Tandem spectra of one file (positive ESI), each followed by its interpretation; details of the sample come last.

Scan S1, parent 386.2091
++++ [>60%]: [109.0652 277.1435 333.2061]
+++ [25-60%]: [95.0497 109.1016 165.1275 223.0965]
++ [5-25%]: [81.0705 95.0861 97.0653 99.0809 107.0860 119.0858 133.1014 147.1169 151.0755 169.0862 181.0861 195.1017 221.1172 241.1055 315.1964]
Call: Ranked ion formulas (unconfirmed): C19H33NO5P+ (score 0.56, explains 93%). The first would be C19H32NO5P as [M+H]+. Under C19H33NO5P+: fragments: 165.1275 C11H17O+, 151.0755 C9H11O2+, 147.1169 C11H15+, 133.1014 C10H13+, 119.0858 C9H11+, 109.1016 C8H13+, 109.0652 C7H9O+, 107.0860 C8H11+, 99.0809 C6H11O+, 97.0653 C6H9O+, 95.0861 C7H11+, 95.0497 C6H7O+, 81.0705 C6H9+. Eluted at 598 s.

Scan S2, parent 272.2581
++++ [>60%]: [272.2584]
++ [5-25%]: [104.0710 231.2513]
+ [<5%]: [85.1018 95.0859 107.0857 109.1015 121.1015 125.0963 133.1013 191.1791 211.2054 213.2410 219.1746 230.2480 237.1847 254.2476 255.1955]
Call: Likely formula C16H33NO2 ([M+H]+, ion C16H34NO2+). Class: Carboxylic acids and derivatives. Estimated probability 0.87. Eluted at 568 s.
Annotated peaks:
- 272.2584 precursor
- 254.2476 C16H32NO+ (H2O lost)
- 230.2480 C14H32NO+ (C2H2O lost)
- 191.1791 C14H23+ (C2H11NO2 lost)
- 133.1013 C10H13+
- 104.0710 C4H10NO2+
- 85.1018 C6H13+
Candidates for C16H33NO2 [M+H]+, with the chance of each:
- 2-(Dodecyldimethylammonio)acetate, CCCCCCCCCCCC[N+](C)(C)CC(=O)[O-] 0.05
- other 0.95

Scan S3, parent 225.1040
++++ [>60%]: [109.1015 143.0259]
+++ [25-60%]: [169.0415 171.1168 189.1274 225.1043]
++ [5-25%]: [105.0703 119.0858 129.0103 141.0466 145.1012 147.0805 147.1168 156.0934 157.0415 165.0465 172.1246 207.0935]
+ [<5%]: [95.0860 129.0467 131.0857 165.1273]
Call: Likely formula C13H17ClO ([M+H]+, ion C13H18ClO+). Estimated probability 0.79. Eluted at 602 s.
Annotated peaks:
- 225.1043 precursor
- 207.0935 C13H16Cl+ (H2O lost)
- 189.1274 C13H17O+ (HCl lost)
- 171.1168 C13H15+ (H3ClO lost)
- 169.0415 C9H10ClO+ (C4H8 lost)
- 165.1273 C11H17O+ (C2HCl lost)
- 165.0465 C10H10Cl+ (C3H8O lost)
- 157.0415 C8H10ClO+ (C5H8 lost)
- 147.1168 C11H15+ (C2H3ClO lost)
- 147.0805 C10H11O+ (C3H7Cl lost)
- 145.1012 C11H13+ (C2H5ClO lost)
- 143.0259 C7H8ClO+ (C6H10 lost)
- 141.0466 C8H10Cl+ (C5H8O lost)
- 131.0857 C10H11+ (C3H7ClO lost)
- 129.0467 C7H10Cl+ (C6H8O lost)
- 129.0103 C6H6ClO+ (C7H12 lost)
- 119.0858 C9H11+
- 109.1015 C8H13+
- 105.0703 C8H9+
- 95.0860 C7H11+

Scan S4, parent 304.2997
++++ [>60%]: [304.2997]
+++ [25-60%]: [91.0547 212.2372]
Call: [M]+ of C21H38N: Benzododecinium, CCCCCCCCCCCC[N+](C)(C)Cc1ccccc1, or an isomer much like it. Estimated probability 0.97. Eluted at 610 s.
Annotated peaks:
- 304.2997 precursor
- 212.2372 C14H30N+ (C7H8 lost)
- 91.0547 C7H7+
Candidates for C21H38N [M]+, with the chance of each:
- Benzododecinium, CCCCCCCCCCCC[N+](C)(C)Cc1ccccc1 0.97
- other 0.03

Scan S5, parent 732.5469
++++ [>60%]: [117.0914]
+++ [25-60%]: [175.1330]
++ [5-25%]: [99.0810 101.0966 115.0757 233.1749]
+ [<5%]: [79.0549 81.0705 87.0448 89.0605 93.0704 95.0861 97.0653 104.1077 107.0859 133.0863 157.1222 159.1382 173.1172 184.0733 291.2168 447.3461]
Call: [M+NH4]+ of C36H74O13; best candidate, uncertain: PPG (12), CC(O)COC(C)COC(C)COC(C)COC(C)COC(C)COC(C)COC(C)COC(C)COC(C)COC(C)COC(C)CO. Class: Organooxygen compounds. Estimated probability 0.69. Eluted at 591 s.
Annotated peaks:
- 233.1749 C12H25O4+
- 175.1330 C9H19O3+
- 117.0914 C6H13O2+
- 115.0757 C6H11O2+
- 101.0966 C6H13O+
- 99.0810 C6H11O+
Candidates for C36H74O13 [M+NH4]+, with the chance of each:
- PPG (12), CC(O)COC(C)COC(C)COC(C)COC(C)COC(C)COC(C)COC(C)COC(C)COC(C)COC(C)COC(C)CO 0.69
- OCCCOCCCOCCCOCCCOCCCOCCCOCCCOCCCOCCCOCCCOCCCOCCCO 0.05
- other 0.26

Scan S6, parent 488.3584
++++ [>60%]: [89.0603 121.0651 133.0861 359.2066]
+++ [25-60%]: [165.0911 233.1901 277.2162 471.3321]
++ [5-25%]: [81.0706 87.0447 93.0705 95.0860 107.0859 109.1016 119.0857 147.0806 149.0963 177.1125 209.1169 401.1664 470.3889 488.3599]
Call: [M+NH4]+ of C26H46O7, probably CC(C)(C)CC(C)(C)c1ccc(OCCOCCOCCOCCOCCOCCO)cc1. Class: Benzene and substituted derivatives. Estimated probability 0.72. Eluted at 622 s.
Annotated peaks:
- 488.3599 precursor
- 471.3321 C26H47O7+ (NH3 lost)
- 359.2066 C18H31O7+ from *c1ccc(OCCOCCOCCOCCOCCOCCO)cc1
- 233.1901 C16H25O+ from *CCOc1ccc(C(C)(C)CC(C)(C)C)cc1
- 209.1169 C12H17O3+
- 165.0911 C10H13O2+
- 149.0963 C10H13O+
- 147.0806 C10H11O+
- 121.0651 C8H9O+
- 119.0857 C9H11+
- 109.1016 C8H13+
- 107.0859 C8H11+
- 95.0860 C7H11+
- 93.0705 C7H9+
- 87.0447 C4H7O2+
- 81.0706 C6H9+
Candidates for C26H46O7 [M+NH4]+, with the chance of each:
- CC(C)(C)CC(C)(C)c1ccc(OCCOCCOCCOCCOCCOCCO)cc1 0.72
- other 0.28

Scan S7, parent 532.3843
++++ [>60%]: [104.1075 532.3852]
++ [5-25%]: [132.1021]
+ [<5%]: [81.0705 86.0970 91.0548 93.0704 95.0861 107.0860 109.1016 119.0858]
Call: Ranked ion formulas (unconfirmed): C28H54NO8+ (score 0.86, explains 95%). Under C28H54NO8+: fragment formulas: 132.1021 C6H14NO2+, 104.1075 C5H14NO+. Eluted at 614 s.

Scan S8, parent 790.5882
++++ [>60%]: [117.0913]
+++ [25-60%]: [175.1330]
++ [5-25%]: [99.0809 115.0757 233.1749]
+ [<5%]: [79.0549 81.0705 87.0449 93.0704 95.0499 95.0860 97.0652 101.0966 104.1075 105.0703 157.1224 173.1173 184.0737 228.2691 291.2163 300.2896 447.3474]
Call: [M+NH4]+ of C39H80O14, probably CC(O)COC(C)COC(C)COC(C)COC(C)COC(C)COC(C)COC(C)COC(C)COC(C)COC(C)COC(C)COC(C)CO. Class: Organooxygen compounds. Estimated probability 0.75. Eluted at 604 s.
Annotated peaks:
- 300.2896 C18H38NO2+
- 233.1749 C12H25O4+
- 175.1330 C9H19O3+
- 117.0913 C6H13O2+
- 115.0757 C6H11O2+
- 101.0966 C6H13O+
- 99.0809 C6H11O+
- 97.0652 C6H9O+
Candidates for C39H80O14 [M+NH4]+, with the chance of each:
- CC(O)COC(C)COC(C)COC(C)COC(C)COC(C)COC(C)COC(C)COC(C)COC(C)COC(C)COC(C)COC(C)CO 0.75
- other 0.25

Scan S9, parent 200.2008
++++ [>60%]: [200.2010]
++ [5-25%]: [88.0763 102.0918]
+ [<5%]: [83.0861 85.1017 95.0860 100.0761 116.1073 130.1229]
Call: [M+H]+ of C12H25NO; probably Dodecanamide, CCCCCCCCCCCC(N)=O or a near isomer. Class: Fatty Acyls. Estimated probability 0.82. Eluted at 604 s.
Annotated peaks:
- 200.2010 precursor
- 130.1229 C7H16NO+ (C5H10 lost)
- 116.1073 C6H14NO+ (C6H12 lost)
- 102.0918 C5H12NO+ (C7H14 lost)
- 100.0761 C5H10NO+
- 95.0860 C7H11+
- 88.0763 C4H10NO+
- 85.1017 C6H13+
- 83.0861 C6H11+
Candidates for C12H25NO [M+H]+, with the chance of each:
- Dodecanamide, CCCCCCCCCCCC(N)=O 0.82
- other 0.18

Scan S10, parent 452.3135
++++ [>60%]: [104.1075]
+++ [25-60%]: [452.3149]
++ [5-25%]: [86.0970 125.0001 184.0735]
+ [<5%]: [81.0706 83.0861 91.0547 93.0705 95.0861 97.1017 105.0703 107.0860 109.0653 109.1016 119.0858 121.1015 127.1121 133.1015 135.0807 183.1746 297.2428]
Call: Likely formula C22H46NO6P ([M+H]+, ion C22H47NO6P+). Class: Glycerophospholipids. Estimated probability 0.80. Eluted at 578 s.
Annotated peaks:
- 452.3149 precursor
- 184.0735 C5H15NO4P+
- 125.0001 C2H6O4P+
- 109.1016 C8H13+
- 104.1075 C5H14NO+
- 86.0970 C5H12N+

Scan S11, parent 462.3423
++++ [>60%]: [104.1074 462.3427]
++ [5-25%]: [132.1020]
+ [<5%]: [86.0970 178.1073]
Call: [M+H]+ of C24H47NO7; a weak lead is LDGCC 14:0, CCCCCCCCCCCCCC(=O)OCC(O)COC(OCC[N+](C)(C)C)C(=O)[O-] or something close to it. Estimated probability 0.63. Eluted at 599 s.
Annotated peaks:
- 462.3427 precursor
- 132.1020 C6H14NO2+
- 104.1074 C5H14NO+
- 86.0970 C5H12N+
Candidates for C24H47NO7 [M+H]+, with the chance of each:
- LDGCC 14:0, CCCCCCCCCCCCCC(=O)OCC(O)COC(OCC[N+](C)(C)C)C(=O)[O-] 0.63
- other 0.37

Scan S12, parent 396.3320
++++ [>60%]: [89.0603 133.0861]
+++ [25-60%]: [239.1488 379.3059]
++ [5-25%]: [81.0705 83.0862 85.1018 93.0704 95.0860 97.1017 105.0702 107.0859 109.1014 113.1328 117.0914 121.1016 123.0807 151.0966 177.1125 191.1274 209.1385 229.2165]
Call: Ion formula probably C20H46NO6+. The call may need more than this one scan. Estimated probability 0.63. Eluted at 614 s.
Annotated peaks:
- 379.3059 C20H43O6+ (NH3 lost)
- 239.1488 C10H23O6+
- 209.1385 C9H21O5+
- 191.1274 C9H19O4+
- 177.1125 C8H17O4+
- 151.0966 C6H15O4+
- 133.0861 C6H13O3+
- 123.0807 C8H11O+
- 121.1016 C9H13+
- 117.0914 C6H13O2+
- 113.1328 C8H17+
- 109.1014 C8H13+
- 107.0859 C8H11+
- 105.0702 C8H9+
- 97.1017 C7H13+
- 95.0860 C7H11+
- 93.0704 C7H9+
- 89.0603 C4H9O2+
- 85.1018 C6H13+
- 83.0862 C6H11+
- 81.0705 C6H9+
Candidates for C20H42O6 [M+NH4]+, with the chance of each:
- 2-[2-[2-[2-(2-decoxyethoxy)ethoxy]ethoxy]ethoxy]ethanol, CCCCCCCCCCOCCOCCOCCOCCOCCO 0.10
- other 0.90

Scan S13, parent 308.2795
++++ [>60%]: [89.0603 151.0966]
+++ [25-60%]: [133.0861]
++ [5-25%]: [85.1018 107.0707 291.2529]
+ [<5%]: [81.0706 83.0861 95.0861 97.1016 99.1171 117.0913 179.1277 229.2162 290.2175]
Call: [M+NH4]+ of C16H34O4; a weak lead is 2-[2-(2-decoxyethoxy)ethoxy]ethanol, CCCCCCCCCCOCCOCCOCCO or something close to it. Class: Organooxygen compounds. Estimated probability 0.56. Eluted at 619 s.
Annotated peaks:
- 291.2529 C16H35O4+ (NH3 lost)
- 151.0966 C6H15O4+
- 107.0707 C4H11O3+
- 85.1018 C6H13+
Candidates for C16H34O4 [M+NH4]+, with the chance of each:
- 2-[2-(2-decoxyethoxy)ethoxy]ethanol, CCCCCCCCCCOCCOCCOCCO 0.56
- 2-[2-[2-(8-methylnonoxy)ethoxy]ethoxy]ethanol, CC(C)CCCCCCCOCCOCCOCCO 0.11
- other 0.33

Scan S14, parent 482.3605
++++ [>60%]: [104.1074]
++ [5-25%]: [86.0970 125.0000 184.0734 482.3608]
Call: Probably LPC O-16:0, C24H52NO6P, as [M+H]+. Estimated probability 0.84. Eluted at 621 s.
Annotated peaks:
- 482.3608 precursor
- 184.0734 C5H15NO4P+
- 125.0000 C2H6O4P+
- 104.1074 C5H14NO+
- 86.0970 C5H12N+

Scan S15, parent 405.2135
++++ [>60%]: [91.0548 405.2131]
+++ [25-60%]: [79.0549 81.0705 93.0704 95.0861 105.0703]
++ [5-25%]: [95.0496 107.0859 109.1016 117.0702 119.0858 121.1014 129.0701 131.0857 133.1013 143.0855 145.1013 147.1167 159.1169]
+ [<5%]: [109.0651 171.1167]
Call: Low-mass fragments fit 171.1167 C13H15+, 159.1169 C12H15+, 147.1167 C11H15+, 145.1013 C11H13+, 143.0855 C11H11+, 133.1013 C10H13+, 131.0857 C10H11+, 129.0701 C10H9+, 121.1014 C9H13+, 119.0858 C9H11+, 117.0702 C9H9+, 109.1016 C8H13+, 109.0651 C7H9O+, 107.0859 C8H11+, 105.0703 C8H9+, 95.0861 C7H11+, 95.0496 C6H7O+, 93.0704 C7H9+, 91.0548 C7H7+. Often a marker: 91.0548 (benzyl or tropylium); isomers are possible. Eluted at 619 s.

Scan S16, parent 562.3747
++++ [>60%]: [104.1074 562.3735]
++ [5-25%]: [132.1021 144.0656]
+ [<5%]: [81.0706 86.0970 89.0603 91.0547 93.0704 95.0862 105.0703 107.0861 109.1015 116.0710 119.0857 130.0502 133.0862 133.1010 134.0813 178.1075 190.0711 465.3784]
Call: [M+H]+ of C32H51NO7; a weak lead is LDGCC 22:6, CCC=CCC=CCC=CCC=CCC=CCC=CCCC(=O)OCC(O)COC(OCC[N+](C)(C)C)C(=O)[O-] or something close to it. Estimated probability 0.66. Eluted at 609 s.
Annotated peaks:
- 562.3735 precursor
- 190.0711 C7H12NO5+
- 144.0656 C6H10NO3+
- 132.1021 C6H14NO2+
- 104.1074 C5H14NO+
- 86.0970 C5H12N+
Candidates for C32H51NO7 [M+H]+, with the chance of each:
- LDGCC 22:6, CCC=CCC=CCC=CCC=CCC=CCC=CCCC(=O)OCC(O)COC(OCC[N+](C)(C)C)C(=O)[O-] 0.66
- CCC=CCC=CCC=CCC=CCC=CCC=CCCC(=O)OC(CO)COC(OCC[N+](C)(C)C)C(=O)[O-] (in silico) 0.03
- other 0.31

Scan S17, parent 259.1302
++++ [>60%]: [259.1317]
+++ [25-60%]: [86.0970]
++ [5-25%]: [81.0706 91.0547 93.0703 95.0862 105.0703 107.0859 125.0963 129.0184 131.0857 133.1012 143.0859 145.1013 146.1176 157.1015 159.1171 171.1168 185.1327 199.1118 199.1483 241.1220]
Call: Low-mass fragments fit 159.1171 C12H15+, 146.1176 C7H16NO2+, 145.1013 C11H13+, 133.1012 C10H13+, 131.0857 C10H11+, 129.0184 C5H5O4+, 125.0963 C8H13O+, 107.0859 C8H11+, 105.0703 C8H9+, 95.0862 C7H11+, 93.0703 C7H9+, 91.0547 C7H7+, 86.0970 C5H12N+. Often a marker: 91.0547 (benzyl or tropylium), 86.0970 (leucine or isoleucine immonium); isomers are possible. Eluted at 570 s.

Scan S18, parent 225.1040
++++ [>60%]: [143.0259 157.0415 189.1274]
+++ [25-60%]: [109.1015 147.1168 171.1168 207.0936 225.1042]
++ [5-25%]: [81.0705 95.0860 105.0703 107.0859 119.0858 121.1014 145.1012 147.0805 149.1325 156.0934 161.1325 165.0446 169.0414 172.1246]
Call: Likely formula C13H17ClO ([M+H]+, ion C13H18ClO+). Estimated probability 0.88. Eluted at 581 s.
Annotated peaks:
- 225.1042 precursor
- 207.0936 C13H16Cl+ (H2O lost)
- 189.1274 C13H17O+ (HCl lost)
- 171.1168 C13H15+ (H3ClO lost)
- 169.0414 C9H10ClO+ (C4H8 lost)
- 161.1325 C12H17+ (CHClO lost)
- 157.0415 C8H10ClO+ (C5H8 lost)
- 149.1325 C11H17+ (C2HClO lost)
- 147.1168 C11H15+ (C2H3ClO lost)
- 147.0805 C10H11O+ (C3H7Cl lost)
- 145.1012 C11H13+ (C2H5ClO lost)
- 143.0259 C7H8ClO+ (C6H10 lost)
- 121.1014 C9H13+
- 119.0858 C9H11+
- 109.1015 C8H13+
- 107.0859 C8H11+
- 105.0703 C8H9+
- 95.0860 C7H11+
- 81.0705 C6H9+

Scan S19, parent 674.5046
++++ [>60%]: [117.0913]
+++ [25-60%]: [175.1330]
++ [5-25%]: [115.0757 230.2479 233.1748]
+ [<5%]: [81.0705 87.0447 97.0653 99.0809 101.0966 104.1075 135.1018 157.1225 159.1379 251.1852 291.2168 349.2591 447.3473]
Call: [M+NH4]+ of C33H68O12, probably PPG (11), CC(O)COC(C)COC(C)COC(C)COC(C)COC(C)COC(C)COC(C)COC(C)COC(C)COC(C)CO. Estimated probability 0.71. Eluted at 571 s.
Annotated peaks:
- 233.1748 C12H25O4+
- 230.2479 C14H32NO+
- 175.1330 C9H19O3+
- 117.0913 C6H13O2+
- 115.0757 C6H11O2+
- 101.0966 C6H13O+
- 99.0809 C6H11O+
Candidates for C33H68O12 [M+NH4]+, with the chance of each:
- PPG (11), CC(O)COC(C)COC(C)COC(C)COC(C)COC(C)COC(C)COC(C)COC(C)COC(C)COC(C)CO 0.71
- other 0.29

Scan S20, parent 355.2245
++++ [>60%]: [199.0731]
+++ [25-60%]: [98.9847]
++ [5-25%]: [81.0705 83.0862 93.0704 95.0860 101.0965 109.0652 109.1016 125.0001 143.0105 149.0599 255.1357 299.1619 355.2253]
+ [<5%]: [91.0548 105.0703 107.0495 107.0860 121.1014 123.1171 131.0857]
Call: Likely formula C16H35O6P ([M+H]+, ion C16H36O6P+). Estimated probability 0.88. Eluted at 618 s.
Annotated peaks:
- 355.2253 precursor
- 299.1619 C12H28O6P+ (C4H8 lost)
- 255.1357 C10H24O5P+
- 199.0731 C6H16O5P+
- 149.0599 C9H9O2+
- 143.0105 C2H8O5P+
- 125.0001 C2H6O4P+
- 109.1016 C8H13+
- 109.0652 C7H9O+
- 107.0860 C8H11+
- 101.0965 C6H13O+
- 98.9847 H4O4P+
- 95.0860 C7H11+
- 93.0704 C7H9+
- 91.0548 C7H7+
- 83.0862 C6H11+
- 81.0705 C6H9+
Candidates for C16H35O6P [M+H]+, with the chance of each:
- CCCCOCCOP(=O)(OCCCC)OCCOCCCC (in silico) 0.21
- other 0.79

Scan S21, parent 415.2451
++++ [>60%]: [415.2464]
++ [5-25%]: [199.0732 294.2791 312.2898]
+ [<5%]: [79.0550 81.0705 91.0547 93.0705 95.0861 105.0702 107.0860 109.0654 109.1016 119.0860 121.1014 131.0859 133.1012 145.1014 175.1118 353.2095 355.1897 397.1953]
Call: Likely formula C23H36O5 ([M+Na]+, ion C23H36NaO5+). A better scan would help confirm this. Estimated probability 0.76. Eluted at 568 s.
Annotated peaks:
- 415.2464 precursor
- 353.2095 C21H30NaO3+ (C2H6O2 lost)
- 199.0732 C11H12NaO2+
- 175.1118 C12H15O+
- 145.1014 C11H13+
- 133.1012 C10H13+
- 131.0859 C10H11+
- 121.1014 C9H13+
- 119.0860 C9H11+
- 109.1016 C8H13+
- 109.0654 C7H9O+
- 107.0860 C8H11+
- 105.0702 C8H9+
- 95.0861 C7H11+
- 93.0705 C7H9+
- 91.0547 C7H7+
- 81.0705 C6H9+
- 79.0550 C6H7+

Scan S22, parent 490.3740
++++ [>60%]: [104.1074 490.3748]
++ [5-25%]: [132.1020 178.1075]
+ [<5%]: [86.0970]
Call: [M+H]+ of C26H51NO7; probably LDGCC 16:0, CCCCCCCCCCCCCCCC(=O)OCC(O)COC(OCC[N+](C)(C)C)C(=O)[O-] or a near isomer. Estimated probability 0.84. Eluted at 617 s.
Annotated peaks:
- 490.3748 precursor
- 178.1075 C7H16NO4+
- 132.1020 C6H14NO2+
- 104.1074 C5H14NO+
- 86.0970 C5H12N+
Candidates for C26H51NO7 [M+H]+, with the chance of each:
- LDGCC 16:0, CCCCCCCCCCCCCCCC(=O)OCC(O)COC(OCC[N+](C)(C)C)C(=O)[O-] 0.84
- other 0.16

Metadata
Study organism: Lingulodinium
Mass spectrometer: Q Exactive
Material: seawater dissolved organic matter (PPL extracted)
Setting: coastal pier, red tide bloom
Method: positive mode
Dataset: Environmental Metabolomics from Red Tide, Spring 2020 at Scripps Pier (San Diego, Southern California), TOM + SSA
